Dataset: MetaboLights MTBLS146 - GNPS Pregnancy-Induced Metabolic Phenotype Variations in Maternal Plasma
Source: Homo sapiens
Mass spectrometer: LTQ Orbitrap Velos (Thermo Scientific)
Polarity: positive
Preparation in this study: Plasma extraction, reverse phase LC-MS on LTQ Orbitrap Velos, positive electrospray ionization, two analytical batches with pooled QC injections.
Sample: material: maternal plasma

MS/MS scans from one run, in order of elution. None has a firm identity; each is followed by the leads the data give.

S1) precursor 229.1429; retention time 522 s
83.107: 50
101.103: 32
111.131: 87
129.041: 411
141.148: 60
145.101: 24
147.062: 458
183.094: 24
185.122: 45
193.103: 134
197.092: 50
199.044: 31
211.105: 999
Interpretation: Tentative composition C12H21O4+. This scan alone may not settle the call. Much of the strong signal is not assigned to this ion.

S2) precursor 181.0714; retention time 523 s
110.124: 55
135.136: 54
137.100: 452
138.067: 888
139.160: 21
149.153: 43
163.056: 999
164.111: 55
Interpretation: Tentatively Theobromine, Cn1cnc2c1c(=O)[nH]c(=O)n2C (C7H8N4O2, [M+H]+). Much of the strong signal is not assigned to this ion.

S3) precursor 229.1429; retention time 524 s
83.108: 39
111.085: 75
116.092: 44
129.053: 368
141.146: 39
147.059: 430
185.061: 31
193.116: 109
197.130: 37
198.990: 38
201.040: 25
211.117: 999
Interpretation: Composition C12H21O4+; not identified further. This scan alone may not settle the call. Much of the strong signal is not assigned to this ion.

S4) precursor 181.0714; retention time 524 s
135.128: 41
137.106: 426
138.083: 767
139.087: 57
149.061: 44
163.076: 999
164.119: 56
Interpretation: Composition C7H9N4O2+; not identified further. This scan alone may not settle the call. Much of the strong signal is not assigned to this ion.

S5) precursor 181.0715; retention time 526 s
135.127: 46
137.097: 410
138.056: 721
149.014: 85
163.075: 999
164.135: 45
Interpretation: Tentative composition C7H9N4O2+. This scan alone may not settle the call. Much of the strong signal is not assigned to this ion.

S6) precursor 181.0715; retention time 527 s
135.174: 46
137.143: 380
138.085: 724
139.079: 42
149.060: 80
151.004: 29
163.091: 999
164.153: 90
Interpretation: Composition C7H9N4O2+; not identified further. This scan alone may not settle the call. Much of the strong signal is not assigned to this ion.

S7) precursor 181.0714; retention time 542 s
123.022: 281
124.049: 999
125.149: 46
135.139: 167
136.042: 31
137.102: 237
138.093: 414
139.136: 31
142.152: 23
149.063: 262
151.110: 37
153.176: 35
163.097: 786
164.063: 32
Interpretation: Composition C7H9N4O2+; not identified further. This scan alone may not settle the call. Much of the strong signal is not assigned to this ion.

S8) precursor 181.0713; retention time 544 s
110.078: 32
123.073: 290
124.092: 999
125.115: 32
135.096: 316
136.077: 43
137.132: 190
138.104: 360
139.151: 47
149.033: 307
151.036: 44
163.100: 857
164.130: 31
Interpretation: Composition C7H9N4O2+; not identified further. This scan alone may not settle the call. Much of the strong signal is not assigned to this ion.

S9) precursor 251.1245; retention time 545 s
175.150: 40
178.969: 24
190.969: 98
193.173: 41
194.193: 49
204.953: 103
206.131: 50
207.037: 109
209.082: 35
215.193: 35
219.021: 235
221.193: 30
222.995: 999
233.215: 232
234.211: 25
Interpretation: Tentative composition C12H20NaO4+. Another ion of the same compound would help confirm this. Much of the strong signal is not assigned to this ion.

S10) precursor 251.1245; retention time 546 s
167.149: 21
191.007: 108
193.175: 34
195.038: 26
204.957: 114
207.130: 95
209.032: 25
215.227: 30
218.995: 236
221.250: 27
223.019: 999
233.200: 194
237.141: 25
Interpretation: Tentative composition C12H20NaO4+. Another ion of the same compound would help confirm this. Much of the strong signal is not assigned to this ion.

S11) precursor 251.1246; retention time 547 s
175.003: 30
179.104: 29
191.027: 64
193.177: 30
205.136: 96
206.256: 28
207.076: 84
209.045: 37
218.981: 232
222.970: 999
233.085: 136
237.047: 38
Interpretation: Tentative composition C12H20NaO4+. Another ion of the same compound would help confirm this. Much of the strong signal is not assigned to this ion.

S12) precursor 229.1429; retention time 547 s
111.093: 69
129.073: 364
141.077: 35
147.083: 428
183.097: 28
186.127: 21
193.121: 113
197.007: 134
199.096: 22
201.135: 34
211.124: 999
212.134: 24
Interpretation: Composition C12H21O4+; not identified further. This scan alone may not settle the call. Much of the strong signal is not assigned to this ion.

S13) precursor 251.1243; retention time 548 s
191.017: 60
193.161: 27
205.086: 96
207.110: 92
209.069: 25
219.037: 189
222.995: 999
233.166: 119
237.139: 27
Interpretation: Composition C12H20NaO4+; not identified further. Another ion of the same compound would help confirm this. Much of the strong signal is not assigned to this ion.

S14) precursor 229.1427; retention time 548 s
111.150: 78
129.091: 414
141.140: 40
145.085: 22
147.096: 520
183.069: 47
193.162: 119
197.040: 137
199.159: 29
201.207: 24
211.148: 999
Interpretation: Tentative composition C12H21O4+. This scan alone may not settle the call. Much of the strong signal is not assigned to this ion.

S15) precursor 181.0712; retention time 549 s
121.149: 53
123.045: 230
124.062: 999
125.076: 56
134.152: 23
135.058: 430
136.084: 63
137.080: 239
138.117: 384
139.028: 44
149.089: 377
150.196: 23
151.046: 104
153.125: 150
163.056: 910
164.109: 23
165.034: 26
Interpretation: Tentative composition C7H9N4O2+. This scan alone may not settle the call. Much of the strong signal is not assigned to this ion.

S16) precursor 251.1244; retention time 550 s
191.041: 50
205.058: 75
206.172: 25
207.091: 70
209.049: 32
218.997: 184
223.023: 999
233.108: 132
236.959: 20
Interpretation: Composition C12H20NaO4+; not identified further. Another ion of the same compound would help confirm this. Much of the strong signal is not assigned to this ion.

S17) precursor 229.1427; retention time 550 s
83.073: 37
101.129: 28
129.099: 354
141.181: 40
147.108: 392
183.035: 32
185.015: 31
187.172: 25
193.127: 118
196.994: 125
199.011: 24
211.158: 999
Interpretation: Tentative composition C12H21O4+. This scan alone may not settle the call. Much of the strong signal is not assigned to this ion.

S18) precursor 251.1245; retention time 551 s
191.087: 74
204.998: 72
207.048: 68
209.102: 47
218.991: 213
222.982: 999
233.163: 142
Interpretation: Tentative composition C12H20NaO4+. Another ion of the same compound would help confirm this. Much of the strong signal is not assigned to this ion.

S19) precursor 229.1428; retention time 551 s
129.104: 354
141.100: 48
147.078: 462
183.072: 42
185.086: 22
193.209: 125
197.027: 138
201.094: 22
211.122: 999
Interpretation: Tentative composition C12H21O4+. This scan alone may not settle the call. Much of the strong signal is not assigned to this ion.

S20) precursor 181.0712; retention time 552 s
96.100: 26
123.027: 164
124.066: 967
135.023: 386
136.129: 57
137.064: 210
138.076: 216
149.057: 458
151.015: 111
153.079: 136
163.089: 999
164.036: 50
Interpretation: Tentative composition C7H9N4O2+. This scan alone may not settle the call. Much of the strong signal is not assigned to this ion.

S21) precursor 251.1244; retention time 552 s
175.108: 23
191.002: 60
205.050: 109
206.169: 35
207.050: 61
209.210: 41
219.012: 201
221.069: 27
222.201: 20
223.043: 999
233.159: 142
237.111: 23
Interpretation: Tentative composition C12H20NaO4+. Another ion of the same compound would help confirm this. Much of the strong signal is not assigned to this ion.

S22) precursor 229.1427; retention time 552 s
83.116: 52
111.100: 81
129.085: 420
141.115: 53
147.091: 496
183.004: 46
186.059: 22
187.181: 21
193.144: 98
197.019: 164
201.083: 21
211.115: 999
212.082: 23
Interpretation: Tentative composition C12H21O4+. This scan alone may not settle the call. Much of the strong signal is not assigned to this ion.

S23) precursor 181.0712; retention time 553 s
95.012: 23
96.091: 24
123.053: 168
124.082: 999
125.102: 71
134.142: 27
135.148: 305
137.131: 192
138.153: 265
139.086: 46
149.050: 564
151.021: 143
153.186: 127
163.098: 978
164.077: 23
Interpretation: Tentative composition C7H9N4O2+. This scan alone may not settle the call. Much of the strong signal is not assigned to this ion.

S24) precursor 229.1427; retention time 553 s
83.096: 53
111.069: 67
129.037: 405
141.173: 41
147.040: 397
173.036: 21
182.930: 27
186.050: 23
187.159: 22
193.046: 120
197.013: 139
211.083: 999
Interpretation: Tentative composition C12H21O4+. This scan alone may not settle the call. Much of the strong signal is not assigned to this ion.

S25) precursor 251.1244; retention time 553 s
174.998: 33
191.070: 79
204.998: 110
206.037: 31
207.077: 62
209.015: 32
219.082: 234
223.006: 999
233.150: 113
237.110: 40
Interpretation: Tentative composition C12H20NaO4+. Another ion of the same compound would help confirm this. Much of the strong signal is not assigned to this ion.
